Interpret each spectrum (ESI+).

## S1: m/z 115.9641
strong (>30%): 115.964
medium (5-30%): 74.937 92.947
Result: Likely inorganic or metal-containing ion. A better scan would help confirm this. Elutes at 668 s.

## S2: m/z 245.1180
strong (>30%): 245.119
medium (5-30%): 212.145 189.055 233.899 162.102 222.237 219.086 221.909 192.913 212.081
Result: The ion is C15H17O3+. A better scan would help confirm this. Elutes at 668 s.

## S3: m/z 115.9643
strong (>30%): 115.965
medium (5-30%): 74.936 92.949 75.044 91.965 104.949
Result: Likely inorganic or metal-containing ion. A better scan would help confirm this. Elutes at 672 s.

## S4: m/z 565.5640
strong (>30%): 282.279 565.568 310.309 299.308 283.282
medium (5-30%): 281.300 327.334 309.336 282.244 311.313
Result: Likely N-[2-(hexadecanoylamino)ethyl]octadecanamide, CCCCCCCCCCCCCCCCCC(=O)NCCNC(=O)CCCCCCCCCCCCCCC or a close isomer (C36H72N2O2, [M+H]+). A better scan would help confirm this. Elutes at 675 s.
Ranked candidates for C36H72N2O2 [M+H]+: N-[2-(hexadecanoylamino)ethyl]octadecanamide, CCCCCCCCCCCCCCCCCC(=O)NCCNC(=O)CCCCCCCCCCCCCCC (0.73); something else (0.27)
Peak assignments: 282.244 C17H32NO2+; 282.279 C18H36NO+; 299.308 C18H39N2O+; 310.309 C20H40NO+; 327.334 C20H43N2O+; 565.568 C36H73N2O2+ precursor

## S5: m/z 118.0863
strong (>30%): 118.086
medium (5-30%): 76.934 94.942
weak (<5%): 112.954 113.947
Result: The ion is C5H12NO2+. A better scan would help confirm this. Elutes at 675 s.

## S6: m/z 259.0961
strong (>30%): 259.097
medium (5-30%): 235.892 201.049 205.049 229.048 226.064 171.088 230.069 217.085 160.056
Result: Best ion formula, uncertain: C15H15O4+. Elutes at 675 s.

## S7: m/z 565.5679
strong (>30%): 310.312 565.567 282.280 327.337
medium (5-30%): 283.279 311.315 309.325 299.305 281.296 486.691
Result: Best ion formula, uncertain: C36H73N2O2+. Elutes at 676 s.
Ranked candidates for C36H72N2O2 [M+H]+: N-[2-(hexadecanoylamino)ethyl]octadecanamide, CCCCCCCCCCCCCCCCCC(=O)NCCNC(=O)CCCCCCCCCCCCCCC (0.20); N-[4-(hexadecanoylamino)butyl]hexadecanamide, CCCCCCCCCCCCCCCC(=O)NCCCCNC(=O)CCCCCCCCCCCCCCC (0.11); something else (0.69)
Peak assignments: 281.296 C18H37N2+; 282.280 C18H36NO+; 299.305 C18H39N2O+; 309.325 C20H41N2+; 310.312 C20H40NO+; 327.337 C20H43N2O+; 565.567 C36H73N2O2+ precursor

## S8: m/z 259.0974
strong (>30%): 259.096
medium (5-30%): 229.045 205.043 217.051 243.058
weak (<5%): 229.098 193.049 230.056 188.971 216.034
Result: The ion is C15H15O4+. A better scan would help confirm this. Elutes at 677 s.

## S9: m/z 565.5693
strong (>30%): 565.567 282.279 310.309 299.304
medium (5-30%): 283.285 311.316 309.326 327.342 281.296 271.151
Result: Likely N-[2-(hexadecanoylamino)ethyl]octadecanamide, CCCCCCCCCCCCCCCCCC(=O)NCCNC(=O)CCCCCCCCCCCCCCC or a close isomer (C36H72N2O2, [M+H]+). Class: Fatty Acyls. A better scan would help confirm this. Elutes at 678 s.
Ranked candidates for C36H72N2O2 [M+H]+: N-[2-(hexadecanoylamino)ethyl]octadecanamide, CCCCCCCCCCCCCCCCCC(=O)NCCNC(=O)CCCCCCCCCCCCCCC (0.73); something else (0.27)
Peak assignments: 281.296 C18H37N2+; 282.279 C18H36NO+; 299.304 C18H39N2O+; 309.326 C20H41N2+; 310.309 C20H40NO+; 565.567 C36H73N2O2+ precursor

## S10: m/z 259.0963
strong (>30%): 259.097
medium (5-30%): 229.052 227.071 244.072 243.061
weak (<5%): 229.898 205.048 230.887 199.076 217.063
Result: Best ion formula, uncertain: C15H15O4+. Elutes at 678 s.

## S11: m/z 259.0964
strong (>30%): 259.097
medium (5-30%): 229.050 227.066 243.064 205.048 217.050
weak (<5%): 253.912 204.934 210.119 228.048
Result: The ion is C15H15O4+. Elutes at 680 s.

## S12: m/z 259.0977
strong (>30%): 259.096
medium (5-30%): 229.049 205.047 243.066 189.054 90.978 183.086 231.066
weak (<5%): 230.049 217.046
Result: Best ion formula, uncertain: C15H15O4+. Elutes at 681 s.

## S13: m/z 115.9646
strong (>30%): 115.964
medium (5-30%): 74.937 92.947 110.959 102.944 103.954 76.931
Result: Likely inorganic or metal-containing ion. Elutes at 682 s.

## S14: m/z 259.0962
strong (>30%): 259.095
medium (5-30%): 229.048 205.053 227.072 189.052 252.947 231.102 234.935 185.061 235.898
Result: The ion is C15H15O4+. Elutes at 682 s.

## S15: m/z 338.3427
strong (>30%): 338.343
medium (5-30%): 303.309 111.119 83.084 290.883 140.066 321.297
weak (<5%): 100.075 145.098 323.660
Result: The ion is C22H44NO+. A better scan would help confirm this. Elutes at 683 s.

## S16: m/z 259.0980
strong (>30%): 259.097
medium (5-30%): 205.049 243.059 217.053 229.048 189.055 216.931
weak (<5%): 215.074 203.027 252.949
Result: Best ion formula, uncertain: C15H15O4+. Elutes at 684 s.

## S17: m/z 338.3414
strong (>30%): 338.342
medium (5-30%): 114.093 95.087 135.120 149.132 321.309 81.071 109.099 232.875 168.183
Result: The ion is C22H44NO+. A better scan would help confirm this. Elutes at 684 s.

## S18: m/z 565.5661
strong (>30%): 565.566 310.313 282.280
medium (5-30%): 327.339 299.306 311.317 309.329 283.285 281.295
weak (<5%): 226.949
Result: Likely N-[2-(hexadecanoylamino)ethyl]octadecanamide, CCCCCCCCCCCCCCCCCC(=O)NCCNC(=O)CCCCCCCCCCCCCCC or a close isomer (C36H72N2O2, [M+H]+). Elutes at 687 s.
Ranked candidates for C36H72N2O2 [M+H]+: N-[2-(hexadecanoylamino)ethyl]octadecanamide, CCCCCCCCCCCCCCCCCC(=O)NCCNC(=O)CCCCCCCCCCCCCCC (0.71); something else (0.29)
Peak assignments: 281.295 C18H37N2+; 282.280 C18H36NO+; 299.306 C18H39N2O+; 309.329 C20H41N2+; 310.313 C20H40NO+; 327.339 C20H43N2O+; 565.566 C36H73N2O2+ precursor

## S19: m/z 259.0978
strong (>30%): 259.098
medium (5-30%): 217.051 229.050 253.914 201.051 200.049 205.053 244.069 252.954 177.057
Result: The ion is C15H15O4+. A better scan would help confirm this. Elutes at 687 s.

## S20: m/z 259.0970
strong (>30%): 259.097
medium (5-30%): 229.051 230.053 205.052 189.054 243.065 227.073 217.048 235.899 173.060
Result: Ion C15H15O4+, likely [M+H]+ of C15H14O4; structure open. Elutes at 688 s.

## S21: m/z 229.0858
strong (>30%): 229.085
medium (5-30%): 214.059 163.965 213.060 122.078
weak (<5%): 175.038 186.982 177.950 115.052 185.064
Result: Ion C14H13O3+, likely [M+H]+ of C14H12O3; structure open. Elutes at 691 s.

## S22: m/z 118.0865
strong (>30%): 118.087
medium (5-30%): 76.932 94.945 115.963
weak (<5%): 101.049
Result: Best ion formula, uncertain: C5H12NO2+. A better scan would help confirm this. Elutes at 694 s.

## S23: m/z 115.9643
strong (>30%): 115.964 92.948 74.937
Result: Likely nickel adduct ion: NiC2H4NO+. Elutes at 699 s.

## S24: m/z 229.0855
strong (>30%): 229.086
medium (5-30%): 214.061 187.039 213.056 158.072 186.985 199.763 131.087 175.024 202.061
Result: Best ion formula, uncertain: C14H13O3+. Elutes at 699 s.

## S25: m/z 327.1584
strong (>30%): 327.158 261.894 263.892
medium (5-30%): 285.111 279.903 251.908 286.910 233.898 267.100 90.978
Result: Best ion formula, uncertain: C20H23O4+. A better scan would help confirm this. Some main peaks are unassigned, so the spectrum may be mixed. Elutes at 700 s.

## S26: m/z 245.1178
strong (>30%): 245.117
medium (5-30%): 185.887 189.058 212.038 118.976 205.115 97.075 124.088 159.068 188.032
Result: The ion is C15H17O3+. A better scan would help confirm this. Elutes at 700 s.

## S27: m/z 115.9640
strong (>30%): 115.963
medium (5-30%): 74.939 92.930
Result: Likely inorganic or metal-containing ion. A better scan would help confirm this. Elutes at 701 s.

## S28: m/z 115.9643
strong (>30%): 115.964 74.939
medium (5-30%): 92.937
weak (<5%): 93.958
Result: Likely inorganic or metal-containing ion. A better scan would help confirm this. Elutes at 703 s.

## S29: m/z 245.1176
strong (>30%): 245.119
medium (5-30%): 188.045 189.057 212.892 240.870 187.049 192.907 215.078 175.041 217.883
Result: The ion is C15H17O3+. A better scan would help confirm this. Elutes at 703 s.

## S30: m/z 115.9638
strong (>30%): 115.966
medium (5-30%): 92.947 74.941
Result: Likely inorganic or metal-containing ion. A better scan would help confirm this. Elutes at 704 s.

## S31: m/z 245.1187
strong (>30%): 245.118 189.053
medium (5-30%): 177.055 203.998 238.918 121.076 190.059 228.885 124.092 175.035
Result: The ion is C15H17O3+. A better scan would help confirm this. Elutes at 704 s.

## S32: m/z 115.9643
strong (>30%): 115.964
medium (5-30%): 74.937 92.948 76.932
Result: Likely inorganic or metal-containing ion. Elutes at 706 s.

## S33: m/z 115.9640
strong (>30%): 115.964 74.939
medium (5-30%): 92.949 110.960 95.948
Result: Likely inorganic or metal-containing ion. Elutes at 707 s.

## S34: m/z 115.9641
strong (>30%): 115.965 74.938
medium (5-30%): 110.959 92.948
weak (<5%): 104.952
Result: Likely inorganic or metal-containing ion. A better scan would help confirm this. Elutes at 708 s.

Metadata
Source: Citrus sinensis
Mass spectrometer: maXis 4G
Study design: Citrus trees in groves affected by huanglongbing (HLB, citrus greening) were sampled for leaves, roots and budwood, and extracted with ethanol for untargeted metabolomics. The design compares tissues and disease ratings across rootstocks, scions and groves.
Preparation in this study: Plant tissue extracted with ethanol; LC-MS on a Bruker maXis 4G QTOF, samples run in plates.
Hlb disease rating: 3
Material: Leaf
Genotype: rootstock: Swingle
Strain: Valencia
Project: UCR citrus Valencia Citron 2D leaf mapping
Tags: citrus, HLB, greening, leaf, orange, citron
